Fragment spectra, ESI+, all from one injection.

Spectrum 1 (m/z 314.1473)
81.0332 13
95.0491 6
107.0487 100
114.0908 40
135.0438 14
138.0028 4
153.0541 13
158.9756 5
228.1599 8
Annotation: Small ions: 153.0541 C8H9O3+, 114.0908 C6H12NO+, 107.0487 C7H7O+, 95.0491 C6H7O+, 81.0332 C5H5O+. No formula scored well. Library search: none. Elutes at 9.5 min.

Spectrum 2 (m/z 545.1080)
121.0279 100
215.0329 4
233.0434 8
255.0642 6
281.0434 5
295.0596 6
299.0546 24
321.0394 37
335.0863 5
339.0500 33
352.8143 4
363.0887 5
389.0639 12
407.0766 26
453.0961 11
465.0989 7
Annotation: Best ion formula, uncertain: C29H21O11+. Elutes at 10.2 min.
Assigned peaks: m/z 453.0961 C27H17O7+ loss of C2H4O4; m/z 389.0639 C22H13O7+ loss of C7H8O4; m/z 299.0546 C16H11O6+; m/z 295.0596 C17H11O5+; m/z 281.0434 C16H9O5+; m/z 255.0642 C15H11O4+; m/z 233.0434 C12H9O5+; m/z 121.0279 C7H5O2+

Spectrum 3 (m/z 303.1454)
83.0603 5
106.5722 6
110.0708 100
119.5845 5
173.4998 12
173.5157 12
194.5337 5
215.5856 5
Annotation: Ion C15H19N4O3+, likely [M+H]+ of C15H18N4O3; structure open. This scan alone may not settle the call. Elutes at 2.7 min.
Assigned peaks: m/z 110.0708 C5H8N3+ loss of C10H11NO3; m/z 83.0603 C4H7N2+
Candidates for C15H18N4O3 [M+H]+, with the chance of each: Histidinyl-Phenylalanine, NC(Cc1cnc[nH]1)C(=O)NC(Cc1ccccc1)C(=O)O 0.22; other 0.78

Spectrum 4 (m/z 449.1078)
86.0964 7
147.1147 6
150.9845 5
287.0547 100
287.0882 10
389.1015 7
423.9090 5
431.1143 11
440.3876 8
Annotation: Best ion formula, uncertain: C21H21O11+. Likely class: Flavonoids. Elutes at 10.0 min.
Assigned peaks: m/z 287.0547 C15H11O6+ loss of C6H10O5

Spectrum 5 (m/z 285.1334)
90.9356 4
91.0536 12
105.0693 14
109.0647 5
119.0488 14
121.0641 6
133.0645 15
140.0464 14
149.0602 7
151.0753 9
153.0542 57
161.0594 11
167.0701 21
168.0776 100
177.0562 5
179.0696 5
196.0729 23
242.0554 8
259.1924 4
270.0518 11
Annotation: Ion C14H21O6+, likely [M+H]+ of C14H20O6; structure open. Elutes at 7.6 min.
Assigned peaks: m/z 196.0729 C10H12O4+•; m/z 179.0696 C10H11O3+ loss of C4H10O3; m/z 168.0776 C9H12O3+•; m/z 167.0701 C9H11O3+ loss of C5H10O3; m/z 153.0542 C8H9O3+ loss of C6H12O3; m/z 151.0753 C9H11O2+ loss of C5H10O4; m/z 140.0464 C7H8O3+•; m/z 133.0645 C9H9O+ loss of C5H12O5; m/z 121.0641 C8H9O+ loss of C6H12O5; m/z 119.0488 C8H7O+ loss of C6H14O5; m/z 109.0647 C7H9O+ loss of C7H12O5; m/z 105.0693 C8H9+ loss of C6H12O6; m/z 91.0536 C7H7+ loss of C7H14O6

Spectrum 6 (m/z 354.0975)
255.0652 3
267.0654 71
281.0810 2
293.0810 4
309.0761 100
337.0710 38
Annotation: Composition C19H16NO6+; not identified further. Elutes at 8.2 min.

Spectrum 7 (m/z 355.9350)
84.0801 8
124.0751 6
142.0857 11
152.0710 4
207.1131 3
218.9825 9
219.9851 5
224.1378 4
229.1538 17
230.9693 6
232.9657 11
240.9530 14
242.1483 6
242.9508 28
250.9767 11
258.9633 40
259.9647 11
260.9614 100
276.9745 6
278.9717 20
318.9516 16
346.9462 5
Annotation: Reads as inorganic or metal-containing ion. Elutes at 1.5 min.

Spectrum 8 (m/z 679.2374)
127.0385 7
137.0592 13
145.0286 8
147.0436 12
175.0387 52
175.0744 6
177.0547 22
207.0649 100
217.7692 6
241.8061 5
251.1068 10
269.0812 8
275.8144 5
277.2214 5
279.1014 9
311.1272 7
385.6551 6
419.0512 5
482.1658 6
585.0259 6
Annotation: Best ion formula, uncertain: C36H39O13+. This scan alone may not settle the call. Elutes at 9.6 min.
Assigned peaks: m/z 311.1272 C19H19O4+; m/z 279.1014 C18H15O3+; m/z 207.0649 C11H11O4+; m/z 177.0547 C10H9O3+; m/z 175.0744 C11H11O2+; m/z 175.0387 C10H7O3+; m/z 147.0436 C9H7O2+; m/z 145.0286 C9H5O2+; m/z 137.0592 C8H9O2+; m/z 127.0385 C6H7O3+

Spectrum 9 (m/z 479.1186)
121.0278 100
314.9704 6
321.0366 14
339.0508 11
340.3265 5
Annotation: Best ion formula, uncertain: C22H23O12+. Elutes at 8.5 min.
Assigned peaks: m/z 121.0278 C7H5O2+

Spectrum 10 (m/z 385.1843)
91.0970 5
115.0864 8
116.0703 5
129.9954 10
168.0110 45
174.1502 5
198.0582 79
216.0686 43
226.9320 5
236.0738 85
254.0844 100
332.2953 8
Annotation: Small ions: 116.0703 C5H10NO2+, 115.0864 C5H11N2O+. No formula scored well. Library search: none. Elutes at 9.1 min.

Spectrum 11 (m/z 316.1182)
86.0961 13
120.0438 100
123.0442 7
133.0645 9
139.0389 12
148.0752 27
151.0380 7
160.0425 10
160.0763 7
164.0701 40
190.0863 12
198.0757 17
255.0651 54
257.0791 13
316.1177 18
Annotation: Best ion formula, uncertain: C17H18NO5+. Elutes at 7.7 min.
Assigned peaks: m/z 316.1177 C17H18NO5+ (precursor); m/z 257.0791 C15H13O4+ loss of C2H5NO; m/z 255.0651 C15H11O4+ loss of C2H7NO; m/z 198.0757 C9H12NO4+ loss of C8H6O; m/z 190.0863 C11H12NO2+ loss of C6H6O3; m/z 164.0701 C9H10NO2+ loss of C8H8O3; m/z 151.0380 C8H7O3+ loss of C9H11NO2; m/z 148.0752 C9H10NO+ loss of C8H8O4; m/z 139.0389 C7H7O3+ loss of C10H11NO2; m/z 133.0645 C9H9O+ loss of C8H9NO4; m/z 123.0442 C7H7O2+ loss of C10H11NO3; m/z 120.0438 C7H6NO+ loss of C10H12O4; m/z 86.0961 C5H12N+

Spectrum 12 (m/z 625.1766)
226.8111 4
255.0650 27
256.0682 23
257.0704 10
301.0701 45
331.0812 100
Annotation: Composition C28H33O16+; not identified further. Elutes at 9.6 min.

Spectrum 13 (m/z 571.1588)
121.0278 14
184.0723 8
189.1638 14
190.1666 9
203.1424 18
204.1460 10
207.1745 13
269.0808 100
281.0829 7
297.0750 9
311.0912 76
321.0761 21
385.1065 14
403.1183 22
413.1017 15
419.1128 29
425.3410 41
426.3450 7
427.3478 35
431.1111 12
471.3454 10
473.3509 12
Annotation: Tentatively Afzelechin, Oc1ccc(C2Oc3cc(O)cc(O)c3CC2O)cc1 (C15H14O5, [2M+Na]+). This ion alone may not settle the call. Elutes at 10.1 min.
Assigned peaks: m/z 431.1111 C25H19O7+ loss of C5H9NaO3; m/z 413.1017 C25H17O6+ loss of C5H11NaO4; m/z 385.1065 C24H17O5+ loss of C6H11NaO5; m/z 311.0912 C18H15O5+; m/z 297.0750 C17H13O5+; m/z 269.0808 C16H13O4+; m/z 203.1424 C14H19O+; m/z 189.1638 C14H21+; m/z 121.0278 C7H5O2+

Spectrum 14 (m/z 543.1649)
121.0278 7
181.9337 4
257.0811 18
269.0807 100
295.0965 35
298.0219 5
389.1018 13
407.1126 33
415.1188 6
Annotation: Tentative formulas, best first: C26H32NaO9S+ (95% of fragment height). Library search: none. Elutes at 10.0 min.

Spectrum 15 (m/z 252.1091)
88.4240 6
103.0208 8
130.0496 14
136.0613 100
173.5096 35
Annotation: Ion C10H14N5O3+, likely [M+H]+ of C10H13N5O3; structure open. Elutes at 2.7 min.
Assigned peaks: m/z 136.0613 C5H6N5+ loss of C5H8O3; m/z 130.0496 C5H8NO3+ loss of C5H6N4
Candidates for C10H13N5O3 [M+H]+, with the chance of each: cordycepin, Nc1ncnc2c1ncn2C1OC(CO)CC1O 0.27; 5'-deoxyadenosine, CC1OC(n2cnc3c(N)ncnc32)C(O)C1O 0.04; other 0.69

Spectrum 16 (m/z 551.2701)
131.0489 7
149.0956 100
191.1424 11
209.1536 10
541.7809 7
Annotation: Ion C25H43O13+, likely [M+H]+ of C25H42O13; structure open. This scan alone may not settle the call. Elutes at 8.4 min.
Assigned peaks: m/z 209.1536 C13H21O2+; m/z 191.1424 C13H19O+; m/z 149.0956 C10H13O+; m/z 131.0489 C9H7O+

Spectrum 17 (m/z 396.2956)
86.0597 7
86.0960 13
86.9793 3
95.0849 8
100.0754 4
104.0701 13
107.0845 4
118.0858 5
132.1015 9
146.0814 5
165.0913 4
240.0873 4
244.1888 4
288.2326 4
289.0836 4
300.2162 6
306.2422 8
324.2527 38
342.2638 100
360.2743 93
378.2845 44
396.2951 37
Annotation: Mass differences fit H2O to 378.2845, 2 H2O to 360.2743. Small ions: 132.1015 C6H14NO2+, 104.0701 C4H10NO2+, 95.0849 C7H11+, 86.0960 C5H12N+, 86.0597 C4H8NO+. No formula scored well. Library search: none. Elutes at 1.9 min.

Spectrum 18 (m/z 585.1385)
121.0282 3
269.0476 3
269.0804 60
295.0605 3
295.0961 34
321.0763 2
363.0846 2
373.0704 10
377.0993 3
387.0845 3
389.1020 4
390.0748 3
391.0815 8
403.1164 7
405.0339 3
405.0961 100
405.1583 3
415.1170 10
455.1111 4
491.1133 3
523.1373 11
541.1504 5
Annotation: Tentative formulas, best first: C18H30N2NaO18+ (93% of fragment height). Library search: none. Elutes at 9.7 min.

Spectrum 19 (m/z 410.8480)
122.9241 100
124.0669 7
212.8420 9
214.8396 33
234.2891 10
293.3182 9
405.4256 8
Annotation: Reads as inorganic or metal-containing ion. Elutes at 1.6 min.

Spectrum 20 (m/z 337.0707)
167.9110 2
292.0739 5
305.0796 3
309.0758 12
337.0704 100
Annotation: Best ion formula, uncertain: C19H13O6+. Elutes at 9.1 min.

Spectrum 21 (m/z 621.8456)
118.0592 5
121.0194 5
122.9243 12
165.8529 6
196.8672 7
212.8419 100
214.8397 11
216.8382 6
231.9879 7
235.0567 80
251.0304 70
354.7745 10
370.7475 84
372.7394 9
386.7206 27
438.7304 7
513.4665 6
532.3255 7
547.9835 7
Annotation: Reads as inorganic or metal-containing ion. Elutes at 1.6 min.

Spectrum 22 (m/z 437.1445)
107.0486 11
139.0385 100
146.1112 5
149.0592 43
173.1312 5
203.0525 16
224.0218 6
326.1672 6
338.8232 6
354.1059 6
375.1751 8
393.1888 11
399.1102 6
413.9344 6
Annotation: Best ion formula, uncertain: C21H25O10+. This ion alone may not settle the call. Elutes at 9.2 min.
Assigned peaks: m/z 173.1312 C13H17+; m/z 149.0592 C9H9O2+; m/z 139.0385 C7H7O3+; m/z 107.0486 C7H7O+

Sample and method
Organism: Sorghum bicolor
Instrument: Orbitrap Fusion
Sample metadata: strain: accession PI56; material: root; method: HSS T3 reversed-phase LC, positive ESI, Orbitrap Fusion
Dataset: Sorghum Root Metabolomics
